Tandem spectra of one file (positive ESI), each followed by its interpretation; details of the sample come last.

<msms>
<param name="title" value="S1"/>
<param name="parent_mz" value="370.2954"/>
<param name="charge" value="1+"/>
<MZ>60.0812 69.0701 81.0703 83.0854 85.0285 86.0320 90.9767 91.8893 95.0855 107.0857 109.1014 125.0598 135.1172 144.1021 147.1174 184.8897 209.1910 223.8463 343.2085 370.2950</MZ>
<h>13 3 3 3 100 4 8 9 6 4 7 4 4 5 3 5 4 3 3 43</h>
<annotation>"C3H10N+" "" "" "" "C4H5O2+" "" "" "" "C7H11+" "C8H11+" "C8H13+" "" "C10H15+" "C7H14NO2+" "" "" "" "" "" "C21H40NO4+ (precursor)"</annotation>
</msms>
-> Ion C21H40NO4+, likely [M]+ of C21H40NO4; structure open. Likely class: Fatty Acyls. RT = 4.8 min

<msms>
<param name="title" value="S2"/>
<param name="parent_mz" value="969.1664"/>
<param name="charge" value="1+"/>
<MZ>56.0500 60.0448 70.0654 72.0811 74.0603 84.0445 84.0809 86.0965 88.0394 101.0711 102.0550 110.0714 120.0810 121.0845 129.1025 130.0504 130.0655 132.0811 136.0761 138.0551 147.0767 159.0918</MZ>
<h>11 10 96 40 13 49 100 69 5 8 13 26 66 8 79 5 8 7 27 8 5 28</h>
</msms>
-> Fragments with one fitting formula: 159.0918 C10H11N2+, 147.0767 C5H11N2O3+, 138.0551 C7H8NO2+, 136.0761 C8H10NO+, 132.0811 C9H10N+, 130.0655 C9H8N+, 130.0504 C5H8NO3+, 129.1025 C6H13N2O+, 120.0810 C8H10N+, 110.0714 C5H8N3+, 102.0550 C4H8NO2+, 101.0711 C4H9N2O+, 86.0965 C5H12N+, 84.0809 C5H10N+, 84.0445 C4H6NO+, 74.0603 C3H8NO+, 72.0811 C4H10N+, 70.0654 C4H8N+, 60.0448 C2H6NO+, 56.0500 C3H6N+. Often a marker: 159.0918 (tryptophan immonium), 136.0761 (tyrosine immonium), 120.0810 (phenylalanine immonium); isomers are possible. RT = 4.9 min

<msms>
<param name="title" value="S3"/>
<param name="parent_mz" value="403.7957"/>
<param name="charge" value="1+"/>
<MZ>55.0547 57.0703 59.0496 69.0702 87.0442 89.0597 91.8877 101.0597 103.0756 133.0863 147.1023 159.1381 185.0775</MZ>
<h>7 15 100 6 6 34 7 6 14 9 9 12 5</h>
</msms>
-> Fragments with one fitting formula: 159.1381 C9H19O2+, 133.0863 C6H13O3+, 103.0756 C5H11O2+, 101.0597 C5H9O2+, 89.0597 C4H9O2+, 87.0442 C4H7O2+, 69.0702 C5H9+, 59.0496 C3H7O+, 57.0703 C4H9+, 55.0547 C4H7+. Often a marker: 89.0597 (polyethylene glycol unit); isomers are possible. RT = 4.9 min

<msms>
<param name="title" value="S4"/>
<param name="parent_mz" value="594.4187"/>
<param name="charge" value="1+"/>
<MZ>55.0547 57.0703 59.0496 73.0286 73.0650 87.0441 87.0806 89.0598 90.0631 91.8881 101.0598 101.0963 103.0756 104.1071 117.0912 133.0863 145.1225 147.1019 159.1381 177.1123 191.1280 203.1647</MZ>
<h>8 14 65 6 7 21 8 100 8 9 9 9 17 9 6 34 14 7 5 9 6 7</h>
<annotation>"C4H7+" "C4H9+" "C3H7O+" "C3H5O2+" "C4H9O+" "C4H7O2+" "C5H11O+" "C4H9O2+" "" "" "C5H9O2+" "C6H13O+" "C5H11O2+" "C5H14NO+" "C6H13O2+" "C6H13O3+" "C8H17O2+" "C7H15O3+" "C9H19O2+" "C8H17O4+" "C9H19O4+" "C11H23O3+"</annotation>
</msms>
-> Tentative composition C28H61NNaO10+. This ion alone may not settle the call. RT = 5.1 min

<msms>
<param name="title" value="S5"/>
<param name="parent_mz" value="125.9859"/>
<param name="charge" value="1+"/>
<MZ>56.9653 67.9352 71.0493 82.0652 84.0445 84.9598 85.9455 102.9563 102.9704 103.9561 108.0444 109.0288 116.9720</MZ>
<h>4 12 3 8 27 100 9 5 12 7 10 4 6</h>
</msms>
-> Likely calcium adduct ion: CaC3H4NO2+. RT = 5.1 min

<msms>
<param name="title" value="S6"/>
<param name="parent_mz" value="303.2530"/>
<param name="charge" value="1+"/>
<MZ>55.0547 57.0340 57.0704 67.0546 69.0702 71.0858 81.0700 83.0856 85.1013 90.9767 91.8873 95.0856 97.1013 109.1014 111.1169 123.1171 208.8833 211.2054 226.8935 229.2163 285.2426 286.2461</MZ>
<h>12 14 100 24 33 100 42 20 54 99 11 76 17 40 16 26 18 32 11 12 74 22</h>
<annotation>"C4H7+" "C3H5O+" "C4H9+" "C5H7+" "C5H9+" "C5H11+" "C6H9+" "C6H11+" "C6H13+" "" "" "C7H11+" "C7H13+" "C8H13+" "C8H15+" "C9H15+" "" "C14H27O+ (loss of C3H8O3)" "" "C14H29O2+ (loss of C3H6O2)" "C17H33O3+ (loss of H2O)" ""</annotation>
</msms>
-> Tentatively the lipid MG 14:0 (C17H34O4, [M+H]+). RT = 5.9 min

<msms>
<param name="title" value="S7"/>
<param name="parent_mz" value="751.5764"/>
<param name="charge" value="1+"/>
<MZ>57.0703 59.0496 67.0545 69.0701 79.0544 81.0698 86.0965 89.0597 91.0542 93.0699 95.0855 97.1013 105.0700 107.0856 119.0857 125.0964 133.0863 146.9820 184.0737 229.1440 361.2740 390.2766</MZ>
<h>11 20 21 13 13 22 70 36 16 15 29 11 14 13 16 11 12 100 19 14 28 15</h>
<annotation>"C4H9+" "C3H7O+" "C5H7+" "C5H9+" "C6H7+" "C6H9+" "C5H12N+" "" "C7H7+" "C7H9+" "C7H11+" "C7H13+" "C8H9+" "C8H11+" "C9H11+" "C8H13O+" "" "C2H5NaO4P+" "" "" "" ""</annotation>
</msms>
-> Ion C41H81N2NaO6P+, likely [M+Na]+ of C41H81N2O6P; structure open. RT = 5.9 min

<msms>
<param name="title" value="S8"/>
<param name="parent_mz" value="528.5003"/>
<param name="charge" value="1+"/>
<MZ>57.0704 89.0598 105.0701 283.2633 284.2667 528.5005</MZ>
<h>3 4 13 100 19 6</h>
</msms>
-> Fragments with one fitting formula: 105.0701 C8H9+. Formula candidates: C32H66NO4+ (score 0.43, explains 79%). RT = 6.0 min

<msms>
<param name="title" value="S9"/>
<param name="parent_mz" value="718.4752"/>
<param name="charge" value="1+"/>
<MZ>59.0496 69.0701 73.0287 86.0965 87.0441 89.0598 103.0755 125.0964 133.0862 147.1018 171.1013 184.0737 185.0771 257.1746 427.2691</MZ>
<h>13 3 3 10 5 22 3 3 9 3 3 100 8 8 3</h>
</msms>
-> Fragments with one fitting formula: 133.0862 C6H13O3+, 89.0598 C4H9O2+, 86.0965 C5H12N+, 59.0496 C3H7O+. Often a marker: 89.0598 (polyethylene glycol unit); isomers are possible. RT = 6.1 min

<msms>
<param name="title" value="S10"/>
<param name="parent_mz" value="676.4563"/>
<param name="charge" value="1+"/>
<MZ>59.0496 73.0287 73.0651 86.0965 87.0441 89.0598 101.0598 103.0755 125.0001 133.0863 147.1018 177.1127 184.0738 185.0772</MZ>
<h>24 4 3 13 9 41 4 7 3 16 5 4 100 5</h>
<annotation>"C3H7O+" "" "" "C5H12N+" "C4H7O2+" "" "C5H9O2+" "C5H11O2+" "" "" "C7H15O3+" "" "C5H15NO4P+" ""</annotation>
</msms>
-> Ion C35H67NO9P+, likely [M+H]+ of C35H66NO9P; structure open. Likely class: Glycerophospholipids. RT = 6.2 min

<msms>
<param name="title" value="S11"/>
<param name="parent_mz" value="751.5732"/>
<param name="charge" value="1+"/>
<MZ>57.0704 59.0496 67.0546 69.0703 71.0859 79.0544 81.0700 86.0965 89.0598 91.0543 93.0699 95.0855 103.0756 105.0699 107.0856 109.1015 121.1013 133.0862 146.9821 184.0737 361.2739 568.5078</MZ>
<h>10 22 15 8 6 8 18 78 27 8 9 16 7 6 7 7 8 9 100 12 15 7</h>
<annotation>"C4H9+" "C3H7O+" "C5H7+" "C5H9+" "C5H11+" "C6H7+" "C6H9+" "C5H12N+" "" "C7H7+" "C7H9+" "C7H11+" "C5H11O2+" "C8H9+" "C8H11+" "C8H13+" "C9H13+" "" "C2H5NaO4P+" "" "" ""</annotation>
</msms>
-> Ion C41H81N2NaO6P+, likely [M+Na]+ of C41H81N2O6P; structure open. RT = 6.6 min

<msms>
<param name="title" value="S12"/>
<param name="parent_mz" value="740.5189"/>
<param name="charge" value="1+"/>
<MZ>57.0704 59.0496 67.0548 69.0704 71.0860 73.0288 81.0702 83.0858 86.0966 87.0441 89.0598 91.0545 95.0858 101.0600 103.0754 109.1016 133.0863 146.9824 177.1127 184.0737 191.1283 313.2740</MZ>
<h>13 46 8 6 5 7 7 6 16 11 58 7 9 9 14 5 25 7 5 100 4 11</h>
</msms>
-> Fragments with one fitting formula: 133.0863 C6H13O3+, 103.0754 C5H11O2+, 101.0600 C5H9O2+, 95.0858 C7H11+, 91.0545 C7H7+, 89.0598 C4H9O2+, 87.0441 C4H7O2+, 86.0966 C5H12N+, 83.0858 C6H11+, 81.0702 C6H9+, 73.0288 C3H5O2+, 69.0704 C5H9+, 67.0548 C5H7+, 59.0496 C3H7O+, 57.0704 C4H9+. Often a marker: 133.0863 (polyethylene glycol unit), 89.0598 (polyethylene glycol unit); isomers are possible. Formula candidates: C39H76NNaO8P+ (score 0.11, explains 100%). RT = 6.7 min

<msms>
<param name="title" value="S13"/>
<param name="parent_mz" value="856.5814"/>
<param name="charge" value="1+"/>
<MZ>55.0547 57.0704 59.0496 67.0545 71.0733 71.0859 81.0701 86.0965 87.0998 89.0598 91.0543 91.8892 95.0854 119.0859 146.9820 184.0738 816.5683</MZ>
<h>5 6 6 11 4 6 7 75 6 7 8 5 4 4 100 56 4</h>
<annotation>"C4H7+" "C4H9+" "C3H7O+" "C5H7+" "" "C5H11+" "C6H9+" "C5H12N+" "" "" "C7H7+" "" "" "C9H11+" "C2H5NaO4P+" "" ""</annotation>
</msms>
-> Likely the lipid PC 40:6 (C48H84NO8P, [M+Na]+). RT = 6.8 min

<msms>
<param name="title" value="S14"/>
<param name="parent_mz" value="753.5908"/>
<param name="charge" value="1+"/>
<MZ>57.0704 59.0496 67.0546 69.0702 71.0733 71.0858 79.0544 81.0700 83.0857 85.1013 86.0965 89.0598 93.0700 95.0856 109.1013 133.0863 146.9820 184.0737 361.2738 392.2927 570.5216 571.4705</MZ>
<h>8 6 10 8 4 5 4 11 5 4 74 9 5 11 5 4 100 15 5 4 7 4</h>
<annotation>"C4H9+" "C3H7O+" "C5H7+" "C5H9+" "" "C5H11+" "C6H7+" "C6H9+" "C6H11+" "C6H13+" "C5H12N+" "" "C7H9+" "C7H11+" "C8H13+" "" "C2H5NaO4P+" "" "" "" "C36H69NNaO2+" ""</annotation>
</msms>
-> Tentatively the lipid SM 36:1;O2 (C41H83N2O6P, [M+Na]+). RT = 6.9 min

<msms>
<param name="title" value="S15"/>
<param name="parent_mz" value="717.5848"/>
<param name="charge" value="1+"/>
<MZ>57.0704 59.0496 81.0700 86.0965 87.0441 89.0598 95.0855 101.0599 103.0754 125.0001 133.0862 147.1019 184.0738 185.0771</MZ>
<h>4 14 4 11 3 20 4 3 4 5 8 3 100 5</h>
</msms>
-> Fragments with one fitting formula: 133.0862 C6H13O3+, 89.0598 C4H9O2+, 86.0965 C5H12N+, 59.0496 C3H7O+. Often a marker: 89.0598 (polyethylene glycol unit); isomers are possible. RT = 6.9 min

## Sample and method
Organism or sample type: Homo sapiens
Mass spectrometer: Q Exactive
Study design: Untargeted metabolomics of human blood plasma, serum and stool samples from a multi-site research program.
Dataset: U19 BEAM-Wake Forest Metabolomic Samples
